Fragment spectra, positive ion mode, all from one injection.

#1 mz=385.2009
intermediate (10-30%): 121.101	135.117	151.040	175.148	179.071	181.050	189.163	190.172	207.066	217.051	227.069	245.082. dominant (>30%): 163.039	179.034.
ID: Ion C23H29O5+, likely [M+H]+ of C23H28O5; structure open. Elutes at 323 s.
Fragment ions: 121.101 = C9H13+ | 135.117 = C10H15+ | 151.040 = C8H7O3+ | 163.039 = C9H7O3+ | 175.148 = C13H19+ | 179.034 = C9H7O4+ | 179.071 = C10H11O3+ | 181.050 = C9H9O4+ | 189.163 = C14H21+ (loss of C9H8O5) | 207.066 = C11H11O4+ (loss of C12H18O) | 217.051 = C12H9O4+ (loss of C11H20O) | 227.069 = C14H11O3+ (loss of C9H18O2) | 245.082 = C14H13O4+ (loss of C9H16O)

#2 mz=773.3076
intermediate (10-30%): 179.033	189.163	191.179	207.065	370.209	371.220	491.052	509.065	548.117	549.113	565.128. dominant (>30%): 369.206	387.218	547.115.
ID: Tentatively Chartarolide A, CC(C)=CCc1c(O)cc2c(c1C)OC(=O)c1c(C)c(Cl)c3c(c1O2)C1OC(O3)c2c(cc(O)c3c2OC2(C3)C(C)CCC3C(C)(C)C(O)CCC32C)C1O or a related isomer (C44H49ClO10, [M+H]+). Likely class: Organooxygen compounds. Elutes at 373 s.
Structure candidates for C44H49ClO10 [M+H]+, most likely first: 40% Chartarolide A, CC(C)=CCc1c(O)cc2c(c1C)OC(=O)c1c(C)c(Cl)c3c(c1O2)C1OC(O3)c2c(cc(O)c3c2OC2(C3)C(C)CCC3C(C)(C)C(O)CCC32C)C1O | 60% other
Fragment ions: 179.033 = C9H7O4+ | 189.163 = C14H21+ | 191.179 = C14H23+ | 207.065 = C11H11O4+ | 387.218 = C23H31O5+ | 491.052 = C26H16ClO8+ | 509.065 = C26H18ClO9+ | 547.115 = C30H24ClO8+ | 565.128 = C30H26ClO9+

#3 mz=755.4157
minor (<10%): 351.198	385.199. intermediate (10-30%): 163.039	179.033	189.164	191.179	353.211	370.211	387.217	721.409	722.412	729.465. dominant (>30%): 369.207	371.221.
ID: Ion formula probably C46H59O9+. A better scan would help confirm this. Elutes at 362 s.
Fragment ions: 163.039 = C9H7O3+ | 179.033 = C9H7O4+ | 189.164 = C14H21+ | 191.179 = C14H23+ | 351.198 = C23H27O3+ | 353.211 = C23H29O3+ | 369.207 = C23H29O4+ | 371.221 = C23H31O4+ | 385.199 = C23H29O5+ | 387.217 = C23H31O5+

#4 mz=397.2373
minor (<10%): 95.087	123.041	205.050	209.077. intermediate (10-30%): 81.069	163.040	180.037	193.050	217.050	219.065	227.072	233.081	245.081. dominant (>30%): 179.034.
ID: Ion C25H33O4+, likely [M+H]+ of C25H32O4; structure open. Elutes at 366 s.
Structure candidates for C25H32O4 [M+H]+, most likely first: 10% COc1ccc2c3c(c(=O)oc2c1)C(C)C(C)(CCC=C(C)CCC=C(C)C)O3 | 3% COc1ccc2c3c(c(=O)oc2c1)C(C)(CCC=C(C)CCC=C(C)C)C(C)O3 | 87% other
Fragment ions: 81.069 = C6H9+ | 163.040 = C9H7O3+ | 179.034 = C9H7O4+ | 193.050 = C10H9O4+ | 205.050 = C11H9O4+ (loss of C14H24) | 217.050 = C12H9O4+ (loss of C13H24) | 219.065 = C12H11O4+ (loss of C13H22) | 227.072 = C14H11O3+ (loss of C11H22O) | 233.081 = C13H13O4+ (loss of C12H20) | 245.081 = C14H13O4+ (loss of C11H20)

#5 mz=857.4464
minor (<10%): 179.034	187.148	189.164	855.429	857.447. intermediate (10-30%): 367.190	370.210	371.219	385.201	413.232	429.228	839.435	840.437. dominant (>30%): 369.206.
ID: Ion formula probably C50H65O12+. Elutes at 301 s.
Fragment ions: 179.034 = C9H7O4+ | 187.148 = C14H19+ | 189.164 = C14H21+ | 367.190 = C23H27O4+ | 369.206 = C23H29O4+ | 371.219 = C23H31O4+ | 385.201 = C23H29O5+ | 413.232 = C25H33O5+ | 429.228 = C25H33O6+ | 839.435 = C50H63O11+ (loss of H2O) | 857.447 = C50H65O12+ (precursor)

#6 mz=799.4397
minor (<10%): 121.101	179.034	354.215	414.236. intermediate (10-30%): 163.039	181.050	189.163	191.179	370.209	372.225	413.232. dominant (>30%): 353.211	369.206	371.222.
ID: Ion formula probably C48H63O10+. A better scan would help confirm this. Elutes at 354 s.
Fragment ions: 121.101 = C9H13+ | 163.039 = C9H7O3+ | 179.034 = C9H7O4+ | 181.050 = C9H9O4+ | 189.163 = C14H21+ | 191.179 = C14H23+ | 353.211 = C23H29O3+ | 369.206 = C23H29O4+ | 371.222 = C23H31O4+ | 413.232 = C25H33O5+

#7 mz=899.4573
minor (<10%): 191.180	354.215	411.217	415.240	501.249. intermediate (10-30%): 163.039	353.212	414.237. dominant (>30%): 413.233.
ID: Ion formula probably C52H67O13+. Another ion of the same compound would help confirm this. Elutes at 291 s.
Fragment ions: 163.039 = C9H7O3+ | 353.212 = C23H29O3+ | 413.233 = C25H33O5+

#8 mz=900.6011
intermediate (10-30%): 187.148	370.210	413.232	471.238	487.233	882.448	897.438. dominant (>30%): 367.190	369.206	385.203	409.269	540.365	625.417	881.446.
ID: No confident formula. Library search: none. Elutes at 332 s.

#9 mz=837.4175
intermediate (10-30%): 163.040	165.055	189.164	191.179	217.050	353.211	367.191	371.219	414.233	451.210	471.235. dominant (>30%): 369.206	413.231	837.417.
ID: No confident formula. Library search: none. Elutes at 372 s.

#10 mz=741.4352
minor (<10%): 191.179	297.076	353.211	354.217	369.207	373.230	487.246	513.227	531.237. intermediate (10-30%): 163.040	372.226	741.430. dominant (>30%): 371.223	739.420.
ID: Ion formula probably C46H61O8+. A better scan would help confirm this. Elutes at 327 s.
Fragment ions: 163.040 = C9H7O3+ | 191.179 = C14H23+ | 297.076 = C17H13O5+ | 353.211 = C23H29O3+ | 371.223 = C23H31O4+ | 487.246 = C31H35O5+ | 741.430 = C46H61O8+ (precursor)

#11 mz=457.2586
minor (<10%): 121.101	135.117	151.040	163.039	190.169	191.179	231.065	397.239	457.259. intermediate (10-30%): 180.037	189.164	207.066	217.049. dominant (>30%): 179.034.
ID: Ion formula probably C27H37O6+. Elutes at 315 s.
Fragment ions: 121.101 = C9H13+ | 163.039 = C9H7O3+ | 179.034 = C9H7O4+ | 189.164 = C14H21+ | 191.179 = C14H23+ | 207.066 = C11H11O4+ | 217.049 = C12H9O4+ | 231.065 = C13H11O4+ | 397.239 = C25H33O4+ (loss of C2H4O2) | 457.259 = C27H37O6+ (precursor)

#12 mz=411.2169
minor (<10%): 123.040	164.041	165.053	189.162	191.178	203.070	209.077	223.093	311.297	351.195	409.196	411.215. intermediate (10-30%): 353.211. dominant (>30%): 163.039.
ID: Ion C25H31O5+, likely [M+H]+ of C25H30O5; structure open. Elutes at 338 s.
Fragment ions: 163.039 = C9H7O3+ | 203.070 = C12H11O3+ | 353.211 = C23H29O3+ (loss of C2H2O2) | 411.215 = C25H31O5+ (precursor)

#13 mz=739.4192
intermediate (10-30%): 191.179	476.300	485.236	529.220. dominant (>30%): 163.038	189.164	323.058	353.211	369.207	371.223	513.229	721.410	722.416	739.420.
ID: Ion formula probably C46H59O8+. Another ion of the same compound would help confirm this. Elutes at 354 s.
Fragment ions: 163.038 = C9H7O3+ | 189.164 = C14H21+ | 191.179 = C14H23+ | 353.211 = C23H29O3+ | 369.207 = C23H29O4+ | 371.223 = C23H31O4+ | 485.236 = C31H33O5+ | 513.229 = C32H33O6+ | 529.220 = C32H33O7+ | 721.410 = C46H57O7+ (loss of H2O) | 739.420 = C46H59O8+ (precursor)

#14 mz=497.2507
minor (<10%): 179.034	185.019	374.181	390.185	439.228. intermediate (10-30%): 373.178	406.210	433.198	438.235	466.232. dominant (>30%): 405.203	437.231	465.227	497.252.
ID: Ion C27H38NaO7+, likely [M+Na]+ of C27H38O7; structure open. Elutes at 314 s.
Fragment ions: 179.034 = C9H7O4+ | 373.178 = C25H25O3+ (loss of C2H13NaO4) | 437.231 = C25H34NaO5+ (loss of C2H4O2) | 465.227 = C26H34NaO6+ (loss of CH4O) | 497.252 = C27H38NaO7+ (precursor)

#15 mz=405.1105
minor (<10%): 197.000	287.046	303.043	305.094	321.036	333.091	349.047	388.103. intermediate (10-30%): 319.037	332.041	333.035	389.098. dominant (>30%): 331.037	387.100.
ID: Ion formula probably C21H22ClO6+. Elutes at 296 s.
Fragment ions: 197.000 = C9H6ClO3+ | 287.046 = C16H12ClO3+ (loss of C5H10O3) | 319.037 = C16H12ClO5+ (loss of C5H10O) | 331.037 = C17H12ClO5+ (loss of C4H10O) | 333.091 = C18H18ClO4+ (loss of C3H4O2) | 349.047 = C17H14ClO6+ (loss of C4H8) | 387.100 = C21H20ClO5+ (loss of H2O)

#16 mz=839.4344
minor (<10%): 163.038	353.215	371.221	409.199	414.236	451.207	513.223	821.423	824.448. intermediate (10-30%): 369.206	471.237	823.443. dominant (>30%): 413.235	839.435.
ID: Neutral losses: H2O to 821.423. No confident formula. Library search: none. Elutes at 326 s.

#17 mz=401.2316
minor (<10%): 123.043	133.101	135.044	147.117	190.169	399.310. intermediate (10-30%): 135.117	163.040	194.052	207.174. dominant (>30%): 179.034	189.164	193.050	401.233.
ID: Ion C24H33O5+, likely [M+H]+ of C24H32O5; structure open. Elutes at 363 s.
Fragment ions: 133.101 = C10H13+ | 135.044 = C8H7O2+ | 135.117 = C10H15+ | 147.117 = C11H15+ | 163.040 = C9H7O3+ | 179.034 = C9H7O4+ | 189.164 = C14H21+ | 193.050 = C10H9O4+ | 207.174 = C14H23O+ (loss of C10H10O4) | 401.233 = C24H33O5+ (precursor)

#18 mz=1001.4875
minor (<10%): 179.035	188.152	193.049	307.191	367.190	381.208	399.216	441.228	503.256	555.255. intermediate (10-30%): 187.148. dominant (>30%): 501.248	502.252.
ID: Ion formula probably C56H73O16+. Elutes at 300 s.
Fragment ions: 179.035 = C9H7O4+ | 187.148 = C14H19+ | 193.049 = C10H9O4+ | 307.191 = C18H27O4+ | 367.190 = C23H27O4+ | 501.248 = C28H37O8+

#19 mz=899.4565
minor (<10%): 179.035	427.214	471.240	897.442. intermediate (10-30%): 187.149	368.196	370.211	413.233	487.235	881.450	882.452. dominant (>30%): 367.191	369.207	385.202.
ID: Ion C52H67O13+, likely [M+H]+ of C52H66O13; structure open. Elutes at 323 s.
Fragment ions: 179.035 = C9H7O4+ | 187.149 = C14H19+ | 367.191 = C23H27O4+ | 369.207 = C23H29O4+ | 385.202 = C23H29O5+ | 413.233 = C25H33O5+ | 881.450 = C52H65O12+ (loss of H2O)

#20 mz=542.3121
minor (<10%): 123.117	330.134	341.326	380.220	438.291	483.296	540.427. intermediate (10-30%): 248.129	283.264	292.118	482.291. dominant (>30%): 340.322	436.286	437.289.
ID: Ion formula probably C31H44NO7+. Elutes at 319 s.
Fragment ions: 123.117 = C9H15+ | 248.129 = C14H18NO3+ | 283.264 = C18H35O2+ | 292.118 = C15H18NO5+ | 330.134 = C18H20NO5+ | 380.220 = C24H30NO3+ (loss of C7H14O4) | 436.286 = C28H38NO3+ (loss of C3H6O4) | 482.291 = C29H40NO5+ (loss of C2H4O2)

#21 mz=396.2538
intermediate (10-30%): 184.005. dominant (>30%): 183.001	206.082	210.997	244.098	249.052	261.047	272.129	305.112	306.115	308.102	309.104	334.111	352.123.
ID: Ion formula probably C25H34NO3+. Some main peaks are unassigned, so the spectrum may be mixed. Elutes at 329 s.

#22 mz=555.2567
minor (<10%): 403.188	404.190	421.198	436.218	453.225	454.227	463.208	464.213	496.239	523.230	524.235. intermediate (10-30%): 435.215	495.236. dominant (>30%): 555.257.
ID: Ion formula probably C29H40NaO9+. Elutes at 298 s.
Fragment ions: 495.236 = C27H36NaO7+ (loss of C2H4O2) | 523.230 = C28H36NaO8+ (loss of CH4O) | 555.257 = C29H40NaO9+ (precursor)

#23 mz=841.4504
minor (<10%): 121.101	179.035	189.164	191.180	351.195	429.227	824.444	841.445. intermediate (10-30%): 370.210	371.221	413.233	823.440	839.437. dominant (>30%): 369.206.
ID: Neutral losses: H2O to 823.440. By mass alone: 121.101 C9H13+. No confident formula. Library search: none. Elutes at 334 s.

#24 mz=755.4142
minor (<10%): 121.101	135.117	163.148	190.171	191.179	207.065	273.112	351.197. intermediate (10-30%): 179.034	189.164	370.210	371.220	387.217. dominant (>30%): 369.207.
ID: By mass alone: 135.117 C10H15+, 121.101 C9H13+. No confident formula. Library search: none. Elutes at 278 s.

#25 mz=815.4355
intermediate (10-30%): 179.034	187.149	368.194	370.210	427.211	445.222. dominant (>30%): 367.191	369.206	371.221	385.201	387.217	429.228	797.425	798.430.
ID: Ion C48H63O11+, likely [M+H]+ of C48H62O11; structure open. Elutes at 302 s.
Fragment ions: 179.034 = C9H7O4+ | 187.149 = C14H19+ | 367.191 = C23H27O4+ | 369.206 = C23H29O4+ | 371.221 = C23H31O4+ | 385.201 = C23H29O5+ | 387.217 = C23H31O5+ | 427.211 = C25H31O6+ | 429.228 = C25H33O6+ | 445.222 = C25H33O7+ | 797.425 = C48H61O10+ (loss of H2O)

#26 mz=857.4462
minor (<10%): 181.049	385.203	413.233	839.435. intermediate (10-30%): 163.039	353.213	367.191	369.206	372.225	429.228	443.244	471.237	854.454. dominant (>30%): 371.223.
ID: Ion formula probably C50H65O12+. Elutes at 343 s.
Fragment ions: 163.039 = C9H7O3+ | 181.049 = C9H9O4+ | 353.213 = C23H29O3+ | 367.191 = C23H27O4+ | 369.206 = C23H29O4+ | 371.223 = C23H31O4+ | 385.203 = C23H29O5+ | 413.233 = C25H33O5+ | 429.228 = C25H33O6+ | 443.244 = C26H35O6+ | 471.237 = C27H35O7+ | 839.435 = C50H63O11+ (loss of H2O)

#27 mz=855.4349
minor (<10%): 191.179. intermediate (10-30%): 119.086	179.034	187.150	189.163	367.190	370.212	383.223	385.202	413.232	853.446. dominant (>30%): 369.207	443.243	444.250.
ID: By mass alone: 119.086 C9H11+. No confident formula. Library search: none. Elutes at 372 s.

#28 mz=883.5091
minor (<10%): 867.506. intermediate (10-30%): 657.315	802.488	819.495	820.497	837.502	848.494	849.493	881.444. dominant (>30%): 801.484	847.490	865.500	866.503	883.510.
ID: Ion formula probably C52H71N2O10+. Elutes at 326 s.
Fragment ions: 657.315 = C38H45N2O8+ | 801.484 = C51H65N2O6+ (loss of CH6O4) | 819.495 = C51H67N2O7+ (loss of CH2O2 + H2O) | 837.502 = C51H69N2O8+ (loss of CH2O2) | 847.490 = C52H67N2O8+ (loss of 2 H2O) | 865.500 = C52H69N2O9+ (loss of H2O) | 883.510 = C52H71N2O10+ (precursor)

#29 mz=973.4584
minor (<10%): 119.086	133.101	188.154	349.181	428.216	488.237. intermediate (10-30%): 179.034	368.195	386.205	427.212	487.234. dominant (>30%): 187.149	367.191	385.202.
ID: By mass alone: 133.101 C10H13+, 119.086 C9H11+. No confident formula. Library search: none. Elutes at 293 s.

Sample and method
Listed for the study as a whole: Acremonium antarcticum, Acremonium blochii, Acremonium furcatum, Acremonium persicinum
Instrument: impact HD
Preparation in this study: Fungi grown on Cheerios-based medium, extracted, analysed by LC-MS/MS on a Bruker impact HD QTOF.
Medium: Cheerios-based medium
Method: LC-MS/MS, Bruker impact HD
Title: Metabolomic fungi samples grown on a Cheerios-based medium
Tags: Metabolomic, fungi, Microbes, Cheerios
